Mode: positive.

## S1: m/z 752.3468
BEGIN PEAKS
244.093 ... 1000 <C9H14N3O5+>
490.187 ... 500
115.050 ... 436 <C4H7N2O2+>
458.188 ... 426
359.120 ... 299
166.061 ... 255 <C7H8N3O2+>
229.155 ... 230 <C11H21N2O3+>
265.129 ... 229
472.203 ... 223
187.108 ... 220 <C8H15N2O3+>
187.071 ... 200 <C7H11N2O4+>
215.103 ... 185
357.177 ... 179
348.167 ... 179
298.140 ... 176
526.249 ... 170
229.118 ... 168 <C10H17N2O4+>
329.182 ... 168
END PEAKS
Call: Ion formula probably C33H50N7O13+. Confidence 0.54. RT 2.6 min.

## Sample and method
Species: Streptomyces sp.
Instrument: Q Exactive
Time: 14 days
Material: culture extract
Extract: methanol
Method: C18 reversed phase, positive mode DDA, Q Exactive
Medium: ISP-2 agar
Dataset: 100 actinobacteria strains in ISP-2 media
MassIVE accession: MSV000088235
